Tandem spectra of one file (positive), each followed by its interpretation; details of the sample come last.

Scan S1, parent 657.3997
98.060 (5)(C5H8NO+) 120.081 (3) 126.055 (6)(C6H8NO2+) 169.134 (5)(C9H17N2O+) 171.149 (11)(C9H19N2O+) 195.113 (5)(C10H15N2O2+) 197.129 (5)(C10H17N2O2+) 199.144 (9)(C10H19N2O2+) 213.124 (2) 217.134 (3) 263.139 (62)(C14H19N2O3+) 296.197 (2) 360.193 (100)(C19H26N3O4+) 459.261 (12)(C24H35N4O5+)
-> Likely CC(C)C(N)C(=O)NC(C(=O)NC(C(=O)N1CCCC1C(=O)N1CCCC1C(=O)NC(Cc1ccccc1)C(=O)O)C(C)C)C(C)C or a close isomer (C34H52N6O7, [M+H]+). Class: Polypeptides. Retention time: 2.8 min.
Structure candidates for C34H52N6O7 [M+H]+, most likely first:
- CC(C)C(N)C(=O)NC(C(=O)NC(C(=O)N1CCCC1C(=O)N1CCCC1C(=O)NC(Cc1ccccc1)C(=O)O)C(C)C)C(C)C (71%)
- none of these (29%)

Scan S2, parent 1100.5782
136.076 (22)(C8H10NO+) 155.082 (82)(C7H11N2O2+) 183.149 (100)(C10H19N2O+) 217.134 (46)(C13H17N2O+) 230.114 (59)(C9H16N3O4+) 235.144 (25)(C13H19N2O2+) 240.171 (19)(C12H22N3O2+) 245.129 (21)(C14H17N2O2+) 252.134 (41)(C12H18N3O3+) 263.139 (17)(C14H19N2O3+) 337.224 (84) 365.219 (38) 594.325 (43) 838.447 (9)
-> Tentatively CCC(C)C(NC(=O)C1CCCN1C(=O)CNC(=O)C1CCCN1C(=O)C(Cc1ccccc1)NC(=O)C1CCCN1C(=O)C(Cc1ccc(O)cc1)NC(=O)C(N)C(C)C)C(=O)N1CCCC1C(=O)NC(CC(N)=O)C(=O)O or a related isomer (C55H77N11O13, [M+H]+). Class: Carboxylic acids and derivatives. Retention time: 2.9 min.
Structure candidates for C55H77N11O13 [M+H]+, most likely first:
- CCC(C)C(NC(=O)C1CCCN1C(=O)CNC(=O)C1CCCN1C(=O)C(Cc1ccccc1)NC(=O)C1CCCN1C(=O)C(Cc1ccc(O)cc1)NC(=O)C(N)C(C)C)C(=O)N1CCCC1C(=O)NC(CC(N)=O)C(=O)O (20%)
- none of these (80%)

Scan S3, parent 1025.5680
98.060 (19)(C5H8NO+) 120.081 (100)(C8H10N+) 126.055 (24)(C6H8NO2+) 195.113 (27)(C10H15N2O2+) 209.092 (16)(C10H13N2O3+) 217.134 (60)(C13H17N2O+) 245.132 (52) 342.182 (54)(C19H24N3O3+) 355.162 (15) 427.271 (26) 455.266 (34) 583.325 (36) 781.463 (32) 827.432 (75)
-> Ion formula probably C50H77N10O13+. Retention time: 2.9 min.

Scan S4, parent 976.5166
136.076 (30)(C8H10NO+) 155.082 (76)(C7H11N2O2+) 183.150 (100)(C10H19N2O+) 211.145 (31)(C11H19N2O2+) 212.067 (24)(C8H10N3O4+) 217.134 (47)(C13H17N2O+) 233.129 (45)(C13H17N2O2+) 235.145 (29)(C13H19N2O2+) 261.124 (32)(C14H17N2O3+) 323.098 (25)(C12H19O10+) 337.223 (55) 340.126 (60) 365.220 (43) 470.262 (94)
-> Ion formula probably C49H70N9O12+. Retention time: 2.9 min.

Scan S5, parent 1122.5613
84.886 (5) 359.206 (6) 501.248 (8) 865.454 (12) 1033.547 (10)(C53H74N10NaO10+) 1105.533 (27)(C55H74N10NaO13+) 1122.557 (100)(precursor)
-> C55H77N11NaO13+; most likely C55H77N11O13 as [M+Na]+. No structure assigned. Class: Carboxylic acids and derivatives. This ion alone may not settle the call. Retention time: 2.9 min.

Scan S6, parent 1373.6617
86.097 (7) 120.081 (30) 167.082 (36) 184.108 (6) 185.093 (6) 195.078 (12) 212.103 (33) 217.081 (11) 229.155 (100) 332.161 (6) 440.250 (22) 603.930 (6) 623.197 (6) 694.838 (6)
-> Low-mass fragments fit 167.082 C8H11N2O2+, 120.081 C8H10N+, 86.097 C5H12N+. Commonly read as 120.081 (phenylalanine immonium), though other structures fit. Formula: undetermined. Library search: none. Retention time: 2.9 min.

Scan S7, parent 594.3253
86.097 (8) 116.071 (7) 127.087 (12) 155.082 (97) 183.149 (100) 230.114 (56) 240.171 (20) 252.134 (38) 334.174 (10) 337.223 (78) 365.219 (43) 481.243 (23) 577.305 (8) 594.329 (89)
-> Low-mass fragments fit 155.082 C7H11N2O2+, 127.087 C6H11N2O+, 116.071 C5H10NO2+, 86.097 C5H12N+. Formula: undetermined. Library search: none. Retention time: 2.9 min.

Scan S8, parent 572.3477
98.060 (22)(C5H8NO+) 120.081 (31)(C8H10N+) 126.055 (16)(C6H8NO2+) 169.134 (72)(C9H17N2O+) 195.113 (7)(C10H15N2O2+) 197.129 (56)(C10H17N2O2+) 217.134 (43)(C13H17N2O+) 245.129 (34)(C14H17N2O2+) 263.139 (11)(C14H19N2O3+) 279.170 (15)(C15H23N2O3+) 342.181 (7)(C19H24N3O3+) 376.224 (33)(C20H30N3O4+) 459.220 (11) 473.276 (100)(C25H37N4O5+)
-> Tentatively CC(C)CC(NC(=O)C(Cc1ccccc1)NC(=O)C1CCCN1C(=O)C1CCCN1C(=O)C(N)C(C)C)C(=O)O or a related isomer (C30H45N5O6, [M+H]+). Class: Polypeptides. Retention time: 2.9 min.
Structure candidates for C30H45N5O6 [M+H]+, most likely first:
- CC(C)CC(NC(=O)C(Cc1ccccc1)NC(=O)C1CCCN1C(=O)C1CCCN1C(=O)C(N)C(C)C)C(=O)O (57%)
- CCC(C)C(NC(=O)C(Cc1ccccc1)NC(=O)C1CCCN1C(=O)C1CCCN1C(=O)C(N)C(C)C)C(=O)O (in silico) (5%)
- none of these (38%)

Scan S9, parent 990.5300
127.087 (18)(C6H11N2O+) 136.076 (17)(C8H10NO+) 155.082 (67)(C7H11N2O2+) 183.149 (100)(C10H19N2O+) 211.144 (24)(C11H19N2O2+) 217.134 (55)(C13H17N2O+) 235.145 (27)(C13H19N2O2+) 245.128 (31)(C14H17N2O2+) 252.135 (18)(C12H18N3O3+) 263.139 (27)(C14H19N2O3+) 337.223 (53) 365.219 (23) 484.276 (87) 728.396 (12)
-> C50H72N9O12+; most likely C50H71N9O12 as [M+H]+. No structure assigned. Retention time: 2.9 min.

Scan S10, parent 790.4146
120.081 (30)(C8H10N+) 127.087 (16)(C6H11N2O+) 136.076 (25)(C8H10NO+) 155.082 (39)(C7H11N2O2+) 183.149 (8)(C10H19N2O+) 217.134 (15)(C13H17N2O+) 229.155 (100)(C11H21N2O3+) 233.129 (22)(C13H17N2O2+) 245.129 (7)(C14H17N2O2+) 261.123 (16)(C14H17N2O3+) 286.176 (28)(C13H24N3O4+) 383.229 (51) 530.298 (8)(C27H40N5O6+) 790.415 (45)(precursor)
-> Likely CCC(C)C(NC(=O)C1CCCN1C(=O)CNC(=O)C1CCCN1C(=O)C(Cc1ccccc1)NC(=O)C1CCCN1C(=O)C(N)Cc1ccc(O)cc1)C(=O)O or a close isomer (C41H55N7O9, [M+H]+). Retention time: 3.0 min.
Structure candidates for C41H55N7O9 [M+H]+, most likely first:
- CCC(C)C(NC(=O)C1CCCN1C(=O)CNC(=O)C1CCCN1C(=O)C(Cc1ccccc1)NC(=O)C1CCCN1C(=O)C(N)Cc1ccc(O)cc1)C(=O)O (72%)
- none of these (28%)

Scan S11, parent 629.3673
86.097 (20)(C5H12N+) 120.081 (17)(C8H10N+) 127.087 (42)(C6H11N2O+) 155.082 (41)(C7H11N2O2+) 183.150 (100)(C10H19N2O+) 211.145 (67)(C11H19N2O2+) 217.134 (17)(C13H17N2O+) 229.156 (13)(C11H21N2O3+) 231.171 (11)(C11H23N2O3+) 245.129 (8)(C14H17N2O2+) 284.140 (15)(C16H18N3O2+) 328.223 (75)(C16H30N3O4+) 475.294 (7) 629.365 (7)(precursor)
-> Tentatively CCC(C)C(NC(=O)C1CCCN1C(=O)C(Cc1ccccc1)NC(=O)C1CCCN1C(=O)CN)C(=O)NC(C(=O)O)C(C)C or a related isomer (C32H48N6O7, [M+H]+). Class: Polypeptides. Retention time: 3.0 min.
Structure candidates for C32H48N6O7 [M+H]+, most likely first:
- CCC(C)C(NC(=O)C1CCCN1C(=O)C(Cc1ccccc1)NC(=O)C1CCCN1C(=O)CN)C(=O)NC(C(=O)O)C(C)C (42%)
- CC(C)CC(NC(=O)C1CCCN1C(=O)C(Cc1ccccc1)NC(=O)C1CCCN1C(=O)CN)C(=O)NC(C(=O)O)C(C)C (in silico) (7%)
- none of these (51%)

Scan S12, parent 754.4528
98.060 (3) 126.055 (6)(C6H8NO2+) 169.134 (28)(C9H17N2O+) 195.113 (4)(C10H15N2O2+) 197.129 (51)(C10H17N2O2+) 263.139 (55)(C14H19N2O3+) 296.197 (31)(C15H26N3O3+) 360.192 (100) 367.270 (7) 393.251 (3) 395.265 (9) 459.260 (4)(C24H35N4O5+) 492.319 (3) 754.457 (6)(precursor)
-> Ion formula probably C39H60N7O8+. Retention time: 3.0 min.
Structure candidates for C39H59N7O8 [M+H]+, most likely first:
- CC(C)C(NC(=O)C1CCCN1)C(=O)NC(C(=O)NC(C(=O)N1CCCC1C(=O)N1CCCC1C(=O)NC(Cc1ccccc1)C(=O)O)C(C)C)C(C)C (in silico) (7%)
- CC(C)C(N)C(=O)N1CCCC1C(=O)NC(C(=O)NC(C(=O)N1CCCC1C(=O)N1CCCC1C(=O)NC(Cc1ccccc1)C(=O)O)C(C)C)C(C)C (in silico) (3%)
- none of these (90%)

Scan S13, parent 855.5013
155.082 (5)(C7H11N2O2+) 169.134 (15)(C9H17N2O+) 171.113 (6)(C8H15N2O2+) 195.113 (7)(C10H15N2O2+) 197.128 (23)(C10H17N2O2+) 199.107 (6)(C9H15N2O3+) 263.139 (53)(C14H19N2O3+) 280.166 (7)(C14H22N3O3+) 296.197 (12)(C15H26N3O3+) 298.177 (22) 360.193 (100) 369.248 (6)(C17H37O8+) 397.246 (25) 496.316 (7)(C29H42N3O4+)
-> Tentatively CC(C)C(NC(=O)C(NC(=O)C1CCCN1C(=O)C(N)C(C)O)C(C)C)C(=O)NC(C(=O)N1CCCC1C(=O)N1CCCC1C(=O)NC(Cc1ccccc1)C(=O)O)C(C)C or a related isomer (C43H66N8O10, [M+H]+). Class: Polypeptides. Retention time: 3.0 min.
Structure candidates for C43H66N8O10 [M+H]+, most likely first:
- CC(C)C(NC(=O)C(NC(=O)C1CCCN1C(=O)C(N)C(C)O)C(C)C)C(=O)NC(C(=O)N1CCCC1C(=O)N1CCCC1C(=O)NC(Cc1ccccc1)C(=O)O)C(C)C (63%)
- none of these (37%)

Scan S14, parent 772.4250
86.097 (41)(C5H12N+) 120.081 (10)(C8H10N+) 127.087 (25)(C6H11N2O+) 155.082 (28)(C7H11N2O2+) 183.150 (100)(C10H19N2O+) 197.131 (8) 211.144 (56)(C11H19N2O2+) 217.134 (26)(C13H17N2O+) 261.146 (12)(C12H17N6O+) 324.228 (9)(C17H30N3O3+) 358.200 (28)(C17H24N7O2+) 471.281 (38) 485.036 (8) 772.422 (14)(precursor)
-> Ion formula probably C38H58N7O10+. Retention time: 3.0 min.

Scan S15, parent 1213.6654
86.097 (11)(C5H12N+) 136.076 (29)(C8H10NO+) 155.082 (65)(C7H11N2O2+) 183.150 (100)(C10H19N2O+) 185.165 (25)(C10H21N2O+) 211.144 (11)(C11H19N2O2+) 217.134 (26)(C13H17N2O+) 230.114 (46)(C9H16N3O4+) 240.171 (11)(C12H22N3O2+) 245.128 (27)(C14H17N2O2+) 252.135 (26)(C12H18N3O3+) 337.224 (71) 365.220 (34) 594.329 (47)
-> Tentatively CCC(C)C(NC(=O)C1CCCN1C(=O)CNC(=O)C1CCCN1C(=O)C(Cc1ccccc1)NC(=O)C1CCCN1C(=O)C(Cc1ccc(O)cc1)NC(=O)C(NC(=O)C(N)CC(C)C)C(C)C)C(=O)N1CCCC1C(=O)NC(CC(N)=O)C(=O)O or a related isomer (C61H88N12O14, [M+H]+). Retention time: 3.1 min.
Structure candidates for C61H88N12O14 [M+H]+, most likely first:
- CCC(C)C(NC(=O)C1CCCN1C(=O)CNC(=O)C1CCCN1C(=O)C(Cc1ccccc1)NC(=O)C1CCCN1C(=O)C(Cc1ccc(O)cc1)NC(=O)C(NC(=O)C(N)CC(C)C)C(C)C)C(=O)N1CCCC1C(=O)NC(CC(N)=O)C(=O)O (29%)
- none of these (71%)

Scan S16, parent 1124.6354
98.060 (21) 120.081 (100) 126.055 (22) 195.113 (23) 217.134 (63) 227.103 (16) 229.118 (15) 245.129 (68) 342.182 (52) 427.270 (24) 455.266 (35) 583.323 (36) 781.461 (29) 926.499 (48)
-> Low-mass fragments fit 126.055 C6H8NO2+, 120.081 C8H10N+, 98.060 C5H8NO+. Commonly read as 120.081 (phenylalanine immonium), though other structures fit. Formula: undetermined. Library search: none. Retention time: 3.1 min.

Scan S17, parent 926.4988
98.060 (26)(C5H8NO+) 120.081 (100)(C8H10N+) 126.055 (27)(C6H8NO2+) 167.118 (17)(C9H15N2O+) 195.113 (21)(C10H15N2O2+) 217.134 (73)(C13H17N2O+) 245.129 (63)(C14H17N2O2+) 342.182 (45)(C19H24N3O3+) 358.213 (16)(C20H28N3O3+) 427.271 (23) 455.266 (27) 472.294 (14) 583.325 (38) 926.500 (75)(precursor)
-> Tentatively CCC(C)C(NC(=O)C(Cc1ccccc1)NC(=O)C1CCCN1C(=O)C1CCCN1C(=O)C(N)C(C)C)C(=O)NC(CCC(N)=O)C(=O)N1CCCC1C(=O)NC(CCC(=O)O)C(=O)O or a related isomer (C45H67N9O12, [M+H]+). Class: Polypeptides. Retention time: 3.1 min.

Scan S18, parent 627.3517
120.081 (5)(C8H10N+) 127.087 (16)(C6H11N2O+) 155.082 (35)(C7H11N2O2+) 183.149 (6)(C10H19N2O+) 217.134 (18)(C13H17N2O+) 229.155 (100)(C11H21N2O3+) 245.129 (12)(C14H17N2O2+) 252.134 (4) 270.145 (5)(C12H20N3O4+) 286.176 (25)(C13H24N3O4+) 337.224 (6)(C17H29N4O3+) 383.230 (81)(C18H31N4O5+) 399.203 (4)(C21H27N4O4+) 627.350 (14)(precursor)
-> Likely Isoleucine, L-prolyl-phenylalanyl-prolylglycyl-prolyl-, CCC(C)C(NC(=O)C1CCCN1C(=O)CNC(=O)C1CCCN1C(=O)C(Cc1ccccc1)NC(=O)C1CCCN1)C(=O)O or a close isomer (C32H46N6O7, [M+H]+). Class: Polypeptides. Retention time: 3.1 min.
Structure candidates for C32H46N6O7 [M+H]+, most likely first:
- Isoleucine, L-prolyl-phenylalanyl-prolylglycyl-prolyl-, CCC(C)C(NC(=O)C1CCCN1C(=O)CNC(=O)C1CCCN1C(=O)C(Cc1ccccc1)NC(=O)C1CCCN1)C(=O)O (72%)
- CC(C)CC(NC(=O)C1CCCN1C(=O)CNC(=O)C1CCCN1C(=O)C(Cc1ccccc1)NC(=O)C1CCCN1)C(=O)O (in silico) (3%)
- none of these (25%)

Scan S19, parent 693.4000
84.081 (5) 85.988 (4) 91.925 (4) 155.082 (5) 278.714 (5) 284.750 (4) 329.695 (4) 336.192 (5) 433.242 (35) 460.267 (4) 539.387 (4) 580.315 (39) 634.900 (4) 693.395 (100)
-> Low-mass fragments fit 155.082 C7H11N2O2+, 84.081 C5H10N+. Formula: undetermined. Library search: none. Retention time: 3.1 min.

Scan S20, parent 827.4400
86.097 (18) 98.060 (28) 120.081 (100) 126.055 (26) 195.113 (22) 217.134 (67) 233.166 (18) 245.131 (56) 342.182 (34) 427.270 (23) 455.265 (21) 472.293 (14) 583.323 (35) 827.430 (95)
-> Low-mass fragments fit 126.055 C6H8NO2+, 120.081 C8H10N+, 98.060 C5H8NO+, 86.097 C5H12N+. Commonly read as 120.081 (phenylalanine immonium), 86.097 (leucine or isoleucine immonium), though other structures fit. Formula: undetermined. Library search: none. Retention time: 3.1 min.

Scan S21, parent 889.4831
120.081 (5)(C8H10N+) 127.087 (12)(C6H11N2O+) 136.076 (14)(C8H10NO+) 155.082 (31)(C7H11N2O2+) 183.149 (6)(C10H19N2O+) 217.134 (32)(C13H17N2O+) 229.155 (100)(C11H21N2O3+) 235.144 (16)(C13H19N2O2+) 245.129 (15)(C14H17N2O2+) 263.139 (12)(C14H19N2O3+) 286.176 (28)(C13H24N3O4+) 337.224 (6)(C17H29N4O3+) 383.230 (82) 627.351 (21)
-> Tentatively CCC(C)C(NC(=O)C1CCCN1C(=O)CNC(=O)C1CCCN1C(=O)C(Cc1ccccc1)NC(=O)C1CCCN1C(=O)C(Cc1ccc(O)cc1)NC(=O)C(N)C(C)C)C(=O)O or a related isomer (C46H64N8O10, [M+H]+). Class: Carboxylic acids and derivatives. Retention time: 3.2 min.
Structure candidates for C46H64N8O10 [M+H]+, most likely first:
- CCC(C)C(NC(=O)C1CCCN1C(=O)CNC(=O)C1CCCN1C(=O)C(Cc1ccccc1)NC(=O)C1CCCN1C(=O)C(Cc1ccc(O)cc1)NC(=O)C(N)C(C)C)C(=O)O (37%)
- CCC(C)C(NC(=O)C1CCCN1C(=O)CNC(=O)C1CCCN1C(=O)C(Cc1ccccc1)NC(=O)C1CCCN1C(=O)C(NC(=O)C(N)Cc1ccc(O)cc1)C(C)C)C(=O)O (in silico) (3%)
- none of these (60%)

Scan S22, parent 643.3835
86.097 (19)(C5H12N+) 120.081 (21)(C8H10N+) 127.087 (36)(C6H11N2O+) 155.082 (47)(C7H11N2O2+) 183.149 (100)(C10H19N2O+) 211.144 (51)(C11H19N2O2+) 217.134 (30)(C13H17N2O+) 229.155 (42)(C11H21N2O3+) 245.186 (9)(C12H25N2O3+) 284.139 (13)(C16H18N3O2+) 302.149 (10)(C14H18N6O2+•) 342.240 (66)(C17H32N3O4+) 387.239 (11) 643.387 (8)(precursor)
-> Tentatively CCC(C)C(NC(=O)C1CCCN1C(=O)C(Cc1ccccc1)NC(=O)C1CCCN1C(=O)CN)C(=O)NC(CC(C)C)C(=O)O or a related isomer (C33H50N6O7, [M+H]+). Class: Polypeptides. Retention time: 3.2 min.
Structure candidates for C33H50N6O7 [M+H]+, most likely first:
- CCC(C)C(NC(=O)C(NC(=O)C1CCCN1C(=O)C(Cc1ccccc1)NC(=O)C1CCCN1C(=O)CN)C(C)CC)C(=O)O (20%)
- CCC(C)C(NC(=O)C1CCCN1C(=O)C(Cc1ccccc1)NC(=O)C1CCCN1C(=O)CN)C(=O)NC(CC(C)C)C(=O)O (8%)
- none of these (72%)

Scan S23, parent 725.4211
101.071 (14)(C4H9N2O+) 169.134 (70)(C9H17N2O+) 197.129 (100)(C10H17N2O2+) 212.104 (14)(C9H14N3O3+) 213.086 (7) 230.113 (30)(C9H16N3O4+) 296.197 (47)(C15H26N3O3+) 298.176 (8)(C14H24N3O4+) 331.162 (7) 395.267 (13) 397.242 (8) 430.226 (8)(C13H32N7O9+) 707.408 (25)(C33H55N8O9+) 725.422 (14)(precursor)
-> C33H57N8O10+; most likely C33H56N8O10 as [M+H]+. No structure assigned. Class: Carboxylic acids and derivatives. Retention time: 3.2 min.

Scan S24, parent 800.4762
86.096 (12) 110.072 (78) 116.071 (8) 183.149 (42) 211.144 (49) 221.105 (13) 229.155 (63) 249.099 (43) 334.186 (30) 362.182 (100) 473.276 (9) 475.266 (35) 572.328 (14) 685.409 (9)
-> Low-mass fragments fit 116.071 C5H10NO2+, 110.072 C5H8N3+, 86.096 C5H12N+. Commonly read as 110.072 (histidine immonium), though other structures fit. Formula: undetermined. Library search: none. Retention time: 3.2 min.

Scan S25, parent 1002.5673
86.097 (17)(C5H12N+) 120.081 (10)(C8H10N+) 127.087 (13)(C6H11N2O+) 136.076 (27)(C8H10NO+) 155.082 (32)(C7H11N2O2+) 183.149 (15)(C10H19N2O+) 185.164 (12)(C10H21N2O+) 213.160 (13)(C11H21N2O2+) 217.134 (35)(C13H17N2O+) 229.155 (100)(C11H21N2O3+) 245.128 (21)(C14H17N2O2+) 286.176 (27)(C13H24N3O4+) 383.229 (71) 627.352 (19)
-> Ion formula probably C52H76N9O11+. Retention time: 3.3 min.

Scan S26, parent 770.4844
98.060 (7)(C5H8NO+) 120.081 (24)(C8H10N+) 126.055 (10)(C6H8NO2+) 171.149 (11)(C9H19N2O+) 197.128 (4) 199.144 (11)(C10H19N2O2+) 217.134 (25)(C13H17N2O+) 245.129 (18)(C14H17N2O2+) 279.171 (14)(C15H23N2O3+) 342.181 (4) 360.192 (9) 376.223 (14) 473.276 (100)(C25H37N4O5+) 673.306 (5)
-> C40H64N7O8+; most likely C40H63N7O8 as [M+H]+. No structure assigned. Retention time: 3.3 min.
Structure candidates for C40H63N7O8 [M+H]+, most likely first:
- CC(C)CC(NC(=O)C(Cc1ccccc1)NC(=O)C1CCCN1C(=O)C1CCCN1C(=O)C(NC(=O)C(NC(=O)C(N)C(C)C)C(C)C)C(C)C)C(=O)O (in silico) (14%)
- none of these (86%)

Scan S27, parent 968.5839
120.081 (20)(C8H10N+) 169.134 (19)(C9H17N2O+) 197.128 (19)(C10H17N2O2+) 199.109 (7)(C9H15N2O3+) 217.134 (8)(C13H17N2O+) 245.128 (6) 296.196 (8) 298.175 (27) 376.223 (9)(C20H30N3O4+) 383.991 (5) 397.246 (19) 473.277 (100) 496.312 (6) 919.603 (6)
-> Tentatively CC(C)CC(NC(=O)C(Cc1ccccc1)NC(=O)C1CCCN1C(=O)C1CCCN1C(=O)C(NC(=O)C(NC(=O)C(NC(=O)C1CCCN1C(=O)C(N)C(C)O)C(C)C)C(C)C)C(C)C)C(=O)O or a related isomer (C49H77N9O11, [M+H]+). Class: Polypeptides. Retention time: 3.4 min.
Structure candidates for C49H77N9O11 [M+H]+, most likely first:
- CC(C)CC(NC(=O)C(Cc1ccccc1)NC(=O)C1CCCN1C(=O)C1CCCN1C(=O)C(NC(=O)C(NC(=O)C(NC(=O)C1CCCN1C(=O)C(N)C(C)O)C(C)C)C(C)C)C(C)C)C(=O)O (29%)
- none of these (71%)

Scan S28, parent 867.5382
98.060 (11)(C5H8NO+) 120.081 (25)(C8H10N+) 126.055 (5)(C6H8NO2+) 169.134 (42)(C9H17N2O+) 197.129 (58)(C10H17N2O2+) 217.134 (21)(C13H17N2O+) 245.130 (12)(C14H17N2O2+) 279.170 (13)(C15H23N2O3+) 296.196 (34) 360.194 (11) 376.225 (15) 395.262 (4)(C15H35N6O6+) 473.277 (100) 867.540 (5)(precursor)
-> Ion formula probably C45H71N8O9+. Retention time: 3.4 min.

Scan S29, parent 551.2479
138.053 (4)(C5H9NNaO2+) 251.136 (16)(C11H20N2NaO3+) 295.101 (3)(C10H16N4NaO5+) 305.090 (13)(C16H14N2NaO3+) 323.099 (18) 324.175 (3)(C24H22N+) 341.112 (4)(C16H18N2NaO5+) 353.912 (2) 418.657 (3) 420.152 (23)(C21H23N3NaO5+) 438.164 (41)(C21H25N3NaO6+) 440.079 (3) 533.236 (41)(C27H34N4NaO6+) 551.247 (100)(precursor)
-> C27H36N4NaO7+; most likely C27H36N4O7 as [M+Na]+. No structure assigned. Retention time: 3.4 min.

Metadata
Organism: Bacillus subtilis
Mass spectrometer: Q Exactive
Run details: medium: LB; material: whole cells
Project: Bacilus subtilis fungus interaction II
Keywords: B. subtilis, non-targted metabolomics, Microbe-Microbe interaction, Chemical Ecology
